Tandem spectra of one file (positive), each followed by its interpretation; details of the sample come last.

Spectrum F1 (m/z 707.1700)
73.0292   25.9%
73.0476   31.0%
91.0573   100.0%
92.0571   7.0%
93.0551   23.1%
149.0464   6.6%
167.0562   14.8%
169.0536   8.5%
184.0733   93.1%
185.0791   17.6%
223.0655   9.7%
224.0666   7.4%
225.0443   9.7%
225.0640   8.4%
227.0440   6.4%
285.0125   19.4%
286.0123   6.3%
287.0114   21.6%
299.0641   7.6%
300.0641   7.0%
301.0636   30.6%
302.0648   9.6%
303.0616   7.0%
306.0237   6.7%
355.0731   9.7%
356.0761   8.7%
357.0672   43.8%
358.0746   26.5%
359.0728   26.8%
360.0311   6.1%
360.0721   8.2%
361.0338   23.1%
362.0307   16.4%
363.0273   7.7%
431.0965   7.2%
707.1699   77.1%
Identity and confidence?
No formula scored well. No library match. RT = 0.6 min

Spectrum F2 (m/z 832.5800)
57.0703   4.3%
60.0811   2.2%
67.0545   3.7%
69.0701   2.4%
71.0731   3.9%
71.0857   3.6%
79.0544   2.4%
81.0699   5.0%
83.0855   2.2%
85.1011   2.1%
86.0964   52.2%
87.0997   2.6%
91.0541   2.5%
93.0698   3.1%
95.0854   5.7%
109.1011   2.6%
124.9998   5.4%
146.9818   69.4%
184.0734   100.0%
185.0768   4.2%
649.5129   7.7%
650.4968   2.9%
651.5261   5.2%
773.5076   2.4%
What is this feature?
Ion formula probably C46H84NNaO8P+. Class: Glycerophospholipids. Estimated probability 0.81. RT = 0.7 min.
Fragment ions: 57.0703 C4H9+; 81.0699 C6H9+; 86.0964 C5H12N+; 95.0854 C7H11+; 146.9818 C2H5NaO4P+

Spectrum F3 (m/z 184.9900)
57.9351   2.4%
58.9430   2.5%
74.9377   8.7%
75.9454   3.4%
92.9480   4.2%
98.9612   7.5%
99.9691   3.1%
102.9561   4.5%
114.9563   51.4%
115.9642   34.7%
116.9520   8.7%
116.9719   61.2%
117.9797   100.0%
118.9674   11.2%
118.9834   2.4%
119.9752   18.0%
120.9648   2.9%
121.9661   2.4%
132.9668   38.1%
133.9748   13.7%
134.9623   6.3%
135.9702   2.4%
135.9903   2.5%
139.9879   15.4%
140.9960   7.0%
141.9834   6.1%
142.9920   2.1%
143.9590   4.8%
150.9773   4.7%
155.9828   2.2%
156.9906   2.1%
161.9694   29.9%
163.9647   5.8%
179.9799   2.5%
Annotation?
Reads as inorganic or metal-containing ion. Estimated probability 0.80. RT = 0.7 min

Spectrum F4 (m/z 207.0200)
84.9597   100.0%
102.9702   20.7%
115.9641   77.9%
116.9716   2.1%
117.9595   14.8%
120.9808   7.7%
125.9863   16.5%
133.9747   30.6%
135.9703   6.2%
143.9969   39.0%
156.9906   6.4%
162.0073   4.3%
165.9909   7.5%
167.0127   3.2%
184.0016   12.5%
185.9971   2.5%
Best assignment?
Reads as inorganic or metal-containing ion. Estimated probability 0.80. RT = 0.7 min

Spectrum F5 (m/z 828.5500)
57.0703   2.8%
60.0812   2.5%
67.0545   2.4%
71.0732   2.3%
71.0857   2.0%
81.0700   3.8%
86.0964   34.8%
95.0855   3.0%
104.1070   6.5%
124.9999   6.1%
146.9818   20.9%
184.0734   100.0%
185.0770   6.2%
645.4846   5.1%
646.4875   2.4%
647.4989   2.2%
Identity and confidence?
Likely the lipid PC 40:9 (C48H78NO8P, [M+H]+). Estimated probability 0.84. RT = 0.7 min.
Fragment ions: 86.0964 C5H12N+; 104.1070 C5H14NO+; 124.9999 C2H6O4P+; 184.0734 C5H15NO4P+

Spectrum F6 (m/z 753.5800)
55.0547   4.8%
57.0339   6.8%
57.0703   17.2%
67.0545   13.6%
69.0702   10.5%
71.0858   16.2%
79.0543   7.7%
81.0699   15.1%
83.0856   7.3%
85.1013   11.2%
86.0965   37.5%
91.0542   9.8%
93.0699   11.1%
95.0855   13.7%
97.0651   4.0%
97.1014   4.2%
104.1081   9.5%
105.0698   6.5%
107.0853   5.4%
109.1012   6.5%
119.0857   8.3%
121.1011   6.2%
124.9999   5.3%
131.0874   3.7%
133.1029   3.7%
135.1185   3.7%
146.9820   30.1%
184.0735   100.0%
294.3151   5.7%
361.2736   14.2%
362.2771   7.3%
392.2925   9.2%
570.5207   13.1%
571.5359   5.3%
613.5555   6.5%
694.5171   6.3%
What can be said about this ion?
No formula scored well. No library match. RT = 0.7 min

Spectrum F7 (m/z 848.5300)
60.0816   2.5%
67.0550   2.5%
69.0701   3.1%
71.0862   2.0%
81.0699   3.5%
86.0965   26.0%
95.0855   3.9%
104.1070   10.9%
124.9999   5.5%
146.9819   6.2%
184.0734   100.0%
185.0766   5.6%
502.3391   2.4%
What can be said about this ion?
No formula scored well. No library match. RT = 0.7 min

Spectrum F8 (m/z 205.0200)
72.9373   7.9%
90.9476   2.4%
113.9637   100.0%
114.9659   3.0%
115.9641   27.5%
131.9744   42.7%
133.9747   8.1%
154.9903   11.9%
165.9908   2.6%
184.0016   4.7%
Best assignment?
Reads as inorganic or metal-containing ion. Estimated probability 0.80. RT = 0.7 min

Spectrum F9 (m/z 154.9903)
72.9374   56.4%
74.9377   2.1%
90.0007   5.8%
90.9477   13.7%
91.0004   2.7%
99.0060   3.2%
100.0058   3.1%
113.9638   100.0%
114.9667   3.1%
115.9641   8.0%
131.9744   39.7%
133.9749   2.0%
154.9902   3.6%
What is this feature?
Reads as inorganic or metal-containing ion. Estimated probability 0.80. RT = 0.7 min

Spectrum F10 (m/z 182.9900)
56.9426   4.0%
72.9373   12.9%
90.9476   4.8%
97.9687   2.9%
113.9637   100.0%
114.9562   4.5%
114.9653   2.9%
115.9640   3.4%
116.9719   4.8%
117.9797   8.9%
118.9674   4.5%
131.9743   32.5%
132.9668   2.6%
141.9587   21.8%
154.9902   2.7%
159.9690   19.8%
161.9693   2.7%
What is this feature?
Reads as inorganic or metal-containing ion. Estimated probability 0.80. RT = 0.8 min

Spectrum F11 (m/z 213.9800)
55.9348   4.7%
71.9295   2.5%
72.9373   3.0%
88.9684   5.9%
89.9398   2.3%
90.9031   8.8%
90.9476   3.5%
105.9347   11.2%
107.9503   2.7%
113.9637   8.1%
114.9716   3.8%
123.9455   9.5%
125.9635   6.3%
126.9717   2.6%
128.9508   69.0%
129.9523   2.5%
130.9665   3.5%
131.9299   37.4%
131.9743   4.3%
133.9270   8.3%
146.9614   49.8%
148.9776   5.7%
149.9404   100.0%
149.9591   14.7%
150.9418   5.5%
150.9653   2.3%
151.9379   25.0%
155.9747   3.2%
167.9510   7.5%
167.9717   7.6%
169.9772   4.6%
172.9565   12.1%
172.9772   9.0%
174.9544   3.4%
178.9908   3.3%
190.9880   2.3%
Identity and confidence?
Reads as inorganic or metal-containing ion. Estimated probability 0.80. RT = 0.8 min

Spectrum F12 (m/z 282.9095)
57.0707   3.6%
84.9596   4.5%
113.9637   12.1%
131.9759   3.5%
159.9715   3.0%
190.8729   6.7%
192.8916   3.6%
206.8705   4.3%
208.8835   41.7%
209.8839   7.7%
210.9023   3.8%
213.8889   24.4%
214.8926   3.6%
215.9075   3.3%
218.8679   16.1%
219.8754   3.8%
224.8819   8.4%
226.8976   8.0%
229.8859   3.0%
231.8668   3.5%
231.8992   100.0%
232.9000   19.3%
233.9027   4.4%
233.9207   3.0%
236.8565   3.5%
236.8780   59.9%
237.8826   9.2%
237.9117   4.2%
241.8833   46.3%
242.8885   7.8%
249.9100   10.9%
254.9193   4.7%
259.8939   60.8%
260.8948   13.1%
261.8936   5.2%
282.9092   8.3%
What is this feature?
Reads as inorganic or metal-containing ion. Estimated probability 0.80. RT = 0.8 min

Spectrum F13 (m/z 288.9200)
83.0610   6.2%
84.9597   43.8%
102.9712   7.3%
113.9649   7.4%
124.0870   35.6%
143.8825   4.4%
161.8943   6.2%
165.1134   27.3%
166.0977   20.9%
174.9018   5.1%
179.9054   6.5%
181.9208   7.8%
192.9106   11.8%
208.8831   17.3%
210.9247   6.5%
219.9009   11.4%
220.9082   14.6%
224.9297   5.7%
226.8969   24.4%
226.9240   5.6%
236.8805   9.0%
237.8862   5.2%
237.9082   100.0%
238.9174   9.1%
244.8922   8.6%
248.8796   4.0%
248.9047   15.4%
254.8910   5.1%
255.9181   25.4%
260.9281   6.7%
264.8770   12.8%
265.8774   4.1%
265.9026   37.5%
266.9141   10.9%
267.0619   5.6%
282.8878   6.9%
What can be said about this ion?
Reads as inorganic or metal-containing ion. Estimated probability 0.80. RT = 0.8 min

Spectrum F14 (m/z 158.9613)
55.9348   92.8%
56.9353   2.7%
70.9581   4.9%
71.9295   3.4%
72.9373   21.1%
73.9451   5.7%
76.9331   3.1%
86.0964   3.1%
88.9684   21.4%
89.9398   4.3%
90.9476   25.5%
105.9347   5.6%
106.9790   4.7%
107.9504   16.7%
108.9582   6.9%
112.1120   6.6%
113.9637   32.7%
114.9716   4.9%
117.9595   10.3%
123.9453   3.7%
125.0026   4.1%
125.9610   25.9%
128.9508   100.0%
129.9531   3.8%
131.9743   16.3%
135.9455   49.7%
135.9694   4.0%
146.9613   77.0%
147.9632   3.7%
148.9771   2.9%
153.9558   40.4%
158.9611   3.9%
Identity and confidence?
Reads as inorganic or metal-containing ion. Estimated probability 0.80. RT = 0.8 min

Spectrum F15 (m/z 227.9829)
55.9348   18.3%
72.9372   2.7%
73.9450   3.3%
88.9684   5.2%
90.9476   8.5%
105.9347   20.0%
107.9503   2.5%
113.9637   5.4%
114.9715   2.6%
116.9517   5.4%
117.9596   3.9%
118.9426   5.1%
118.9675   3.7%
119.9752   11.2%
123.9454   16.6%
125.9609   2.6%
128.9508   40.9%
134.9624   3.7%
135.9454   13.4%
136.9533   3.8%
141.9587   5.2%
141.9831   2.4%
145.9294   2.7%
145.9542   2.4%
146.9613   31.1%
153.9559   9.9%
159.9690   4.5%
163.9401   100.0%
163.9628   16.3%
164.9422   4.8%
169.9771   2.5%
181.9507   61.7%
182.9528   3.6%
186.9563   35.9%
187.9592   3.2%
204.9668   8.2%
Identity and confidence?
Reads as inorganic or metal-containing ion. Estimated probability 0.80. RT = 0.8 min

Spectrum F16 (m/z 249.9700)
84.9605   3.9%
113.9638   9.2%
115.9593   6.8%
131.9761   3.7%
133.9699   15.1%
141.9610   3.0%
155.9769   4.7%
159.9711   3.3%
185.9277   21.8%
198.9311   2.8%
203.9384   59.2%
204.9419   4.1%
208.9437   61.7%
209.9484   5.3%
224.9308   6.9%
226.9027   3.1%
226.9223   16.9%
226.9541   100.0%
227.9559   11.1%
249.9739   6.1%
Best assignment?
Reads as inorganic or metal-containing ion. Estimated probability 0.80. RT = 0.8 min

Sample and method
Acquired on: Q Exactive
Preparation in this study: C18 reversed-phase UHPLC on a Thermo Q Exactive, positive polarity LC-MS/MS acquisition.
This injection: run type: pooled QC; method: C18 RP-UHPLC, positive mode, Q Exactive
Study: ONR HumanStudy
Accession: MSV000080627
